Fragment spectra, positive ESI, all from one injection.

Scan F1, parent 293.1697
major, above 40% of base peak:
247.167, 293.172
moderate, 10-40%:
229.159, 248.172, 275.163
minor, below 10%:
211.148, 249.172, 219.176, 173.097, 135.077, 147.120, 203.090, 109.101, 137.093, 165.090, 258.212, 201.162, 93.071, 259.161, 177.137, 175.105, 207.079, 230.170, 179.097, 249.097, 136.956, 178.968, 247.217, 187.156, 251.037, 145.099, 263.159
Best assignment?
Candidate ion formulas, none certain: C12H25N2O6+ 0.29. RT = 3.8 min

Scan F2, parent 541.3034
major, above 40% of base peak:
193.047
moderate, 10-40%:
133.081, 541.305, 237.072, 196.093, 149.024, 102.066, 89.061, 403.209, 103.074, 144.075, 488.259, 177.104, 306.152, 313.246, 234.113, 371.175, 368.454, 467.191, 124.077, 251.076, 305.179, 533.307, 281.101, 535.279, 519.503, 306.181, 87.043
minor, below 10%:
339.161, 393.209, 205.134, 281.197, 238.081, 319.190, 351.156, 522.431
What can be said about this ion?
Small ions: 144.075 C5H10N3O2+, 89.061 C4H9O2+, 87.043 C4H7O2+. Possible markers: 89.061 (polyethylene glycol unit). RT = 4.0 min

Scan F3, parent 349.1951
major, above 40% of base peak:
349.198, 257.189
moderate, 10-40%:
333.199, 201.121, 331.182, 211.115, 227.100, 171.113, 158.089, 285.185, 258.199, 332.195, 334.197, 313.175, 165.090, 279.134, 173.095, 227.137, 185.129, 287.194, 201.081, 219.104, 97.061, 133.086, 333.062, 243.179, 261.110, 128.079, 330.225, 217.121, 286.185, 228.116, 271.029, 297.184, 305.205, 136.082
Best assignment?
Best ion formula, uncertain: C18H30NaO5+. This ion alone may not settle the call. RT = 4.0 min

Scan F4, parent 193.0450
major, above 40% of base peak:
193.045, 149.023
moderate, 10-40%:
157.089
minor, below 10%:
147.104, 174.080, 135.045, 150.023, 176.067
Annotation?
Best ion formula, uncertain: C8H10NaO4+. A better scan would help confirm this. RT = 4.2 min

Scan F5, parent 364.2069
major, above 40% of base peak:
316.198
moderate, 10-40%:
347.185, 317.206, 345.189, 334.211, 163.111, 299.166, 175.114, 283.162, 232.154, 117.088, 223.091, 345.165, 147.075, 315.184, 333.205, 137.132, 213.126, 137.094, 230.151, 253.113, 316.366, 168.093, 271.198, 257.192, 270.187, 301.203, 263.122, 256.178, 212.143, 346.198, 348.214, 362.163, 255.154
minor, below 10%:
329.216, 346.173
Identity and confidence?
Best ion formula, uncertain: C20H30NO5+. A better scan would help confirm this. Some main peaks are unassigned, so the spectrum may be mixed. RT = 4.2 min

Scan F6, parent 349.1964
major, above 40% of base peak:
257.188 [C18H25O+ (C2H4O4 lost)], 349.198 [precursor], 331.191 [C20H27O4+ (H2O lost)]
moderate, 10-40%:
285.180, 332.192, 347.181, 171.118 [C13H15+], 107.086 [C8H11+], 315.196, 333.191, 213.139, 311.200, 197.130 [C15H17+], 303.193 [C19H27O3+ (CH2O2 lost)], 201.124, 157.102 [C12H13+], 287.202 [C19H27O2+ (CH2O3 lost)], 166.084, 125.087, 277.204, 295.230, 155.106 [C9H15O2+], 161.088, 167.106 [C10H15O2+], 188.123
minor, below 10%:
83.083, 287.163 [C18H23O3+ (C2H6O2 lost)], 84.079, 319.178, 253.099, 333.165 [C19H25O5+ (CH4 lost)], 200.142, 218.154, 313.184, 258.193, 322.127
Identity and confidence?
Best ion formula, uncertain: C20H29O5+. A better scan would help confirm this. RT = 4.2 min

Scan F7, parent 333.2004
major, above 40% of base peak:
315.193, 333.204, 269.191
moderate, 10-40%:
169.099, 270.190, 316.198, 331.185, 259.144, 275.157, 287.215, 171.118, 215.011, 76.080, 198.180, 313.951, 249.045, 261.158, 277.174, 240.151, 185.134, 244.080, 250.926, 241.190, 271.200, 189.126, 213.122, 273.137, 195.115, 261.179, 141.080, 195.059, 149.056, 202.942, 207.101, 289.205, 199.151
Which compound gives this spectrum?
Best ion formula, uncertain: C20H27O4+. What was isolated is the M+2 isotope of that ion. RT = 4.2 min

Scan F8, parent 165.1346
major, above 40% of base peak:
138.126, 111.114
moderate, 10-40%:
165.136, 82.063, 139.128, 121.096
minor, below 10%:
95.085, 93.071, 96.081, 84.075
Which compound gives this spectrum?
Small ions: 121.096 C4H13N2O2+. RT = 4.3 min

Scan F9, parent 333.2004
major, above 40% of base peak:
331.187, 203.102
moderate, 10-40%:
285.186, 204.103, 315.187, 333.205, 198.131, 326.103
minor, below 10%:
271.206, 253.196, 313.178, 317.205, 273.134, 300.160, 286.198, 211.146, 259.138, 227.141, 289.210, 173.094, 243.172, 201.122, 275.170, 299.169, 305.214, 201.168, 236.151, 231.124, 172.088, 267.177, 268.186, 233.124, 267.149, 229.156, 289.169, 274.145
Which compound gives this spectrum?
Best ion formula, uncertain: C20H27O4+. What was isolated is the M+2 isotope of that ion. RT = 4.3 min

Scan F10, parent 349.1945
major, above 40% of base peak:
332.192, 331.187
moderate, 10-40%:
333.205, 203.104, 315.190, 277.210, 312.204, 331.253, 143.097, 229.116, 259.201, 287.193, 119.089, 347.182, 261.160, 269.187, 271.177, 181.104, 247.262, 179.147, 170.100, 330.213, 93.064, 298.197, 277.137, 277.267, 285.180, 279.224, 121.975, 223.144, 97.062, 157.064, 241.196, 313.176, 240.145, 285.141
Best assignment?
Neutral losses: 2 H2O to 313.176, CH2O2 + H2O to 285.180. Candidate ion formulas, none certain: C15H29N2O7+ 0.25. RT = 4.3 min

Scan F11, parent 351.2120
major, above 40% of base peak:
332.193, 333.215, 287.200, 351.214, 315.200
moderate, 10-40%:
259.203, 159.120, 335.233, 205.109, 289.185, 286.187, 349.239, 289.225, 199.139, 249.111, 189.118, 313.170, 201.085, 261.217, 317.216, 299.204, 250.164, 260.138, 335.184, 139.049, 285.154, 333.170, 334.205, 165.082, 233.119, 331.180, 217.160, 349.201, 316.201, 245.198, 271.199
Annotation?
Best ion formula, uncertain: C20H31O5+. A better scan would help confirm this. Some main peaks are unassigned, so the spectrum may be mixed. RT = 4.4 min

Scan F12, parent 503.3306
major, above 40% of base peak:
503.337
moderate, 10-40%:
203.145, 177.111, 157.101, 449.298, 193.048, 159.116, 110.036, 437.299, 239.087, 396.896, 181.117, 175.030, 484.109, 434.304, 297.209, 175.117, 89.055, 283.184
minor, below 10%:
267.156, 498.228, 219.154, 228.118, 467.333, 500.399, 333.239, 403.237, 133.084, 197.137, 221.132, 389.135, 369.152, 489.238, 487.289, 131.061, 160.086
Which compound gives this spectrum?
Best ion formula, uncertain: C30H47O6+. This spectrum alone may not be enough to confirm it. RT = 4.4 min

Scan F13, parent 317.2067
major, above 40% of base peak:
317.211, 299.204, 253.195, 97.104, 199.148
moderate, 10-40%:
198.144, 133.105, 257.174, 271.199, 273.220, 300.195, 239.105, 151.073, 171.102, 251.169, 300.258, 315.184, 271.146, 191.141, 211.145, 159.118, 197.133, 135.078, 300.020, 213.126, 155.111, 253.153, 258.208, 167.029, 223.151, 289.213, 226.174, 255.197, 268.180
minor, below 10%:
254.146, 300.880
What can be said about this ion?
Best ion formula, uncertain: C20H29O3+. A better scan would help confirm this. RT = 4.4 min

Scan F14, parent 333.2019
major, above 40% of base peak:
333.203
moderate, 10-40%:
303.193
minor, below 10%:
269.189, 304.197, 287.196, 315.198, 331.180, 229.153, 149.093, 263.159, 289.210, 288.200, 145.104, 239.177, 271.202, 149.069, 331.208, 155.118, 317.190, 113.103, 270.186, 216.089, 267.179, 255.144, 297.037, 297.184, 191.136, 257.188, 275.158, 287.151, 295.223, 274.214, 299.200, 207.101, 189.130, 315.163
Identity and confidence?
Composition C20H29O4+; not identified further. A better scan would help confirm this. RT = 4.4 min

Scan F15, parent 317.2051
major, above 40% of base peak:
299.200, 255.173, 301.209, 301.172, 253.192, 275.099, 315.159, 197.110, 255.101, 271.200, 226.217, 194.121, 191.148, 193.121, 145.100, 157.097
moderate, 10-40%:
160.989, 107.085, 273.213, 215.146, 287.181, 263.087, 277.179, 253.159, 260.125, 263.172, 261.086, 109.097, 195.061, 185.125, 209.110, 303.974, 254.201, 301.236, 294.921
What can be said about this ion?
Neutral losses: CO2 to 273.213, CH2O2 to 271.200, 3 H2O to 263.172, CH2O2 + H2O to 253.192. RT = 4.4 min

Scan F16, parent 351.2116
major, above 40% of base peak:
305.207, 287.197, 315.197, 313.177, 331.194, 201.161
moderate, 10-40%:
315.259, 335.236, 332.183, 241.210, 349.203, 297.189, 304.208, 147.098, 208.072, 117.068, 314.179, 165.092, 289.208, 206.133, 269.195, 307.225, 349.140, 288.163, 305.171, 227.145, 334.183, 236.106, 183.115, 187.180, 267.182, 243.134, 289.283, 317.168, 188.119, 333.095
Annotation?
Neutral losses: NH3 to 334.183, CH2O2 to 305.207, C2H6O to 305.171, CH2O2 + H2O to 287.197. RT = 4.4 min

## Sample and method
Species: Homo sapiens
Mass spectrometer: maXis
Preparation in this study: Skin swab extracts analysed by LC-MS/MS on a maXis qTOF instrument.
Material: skin swab extract
Dataset: skin swabs
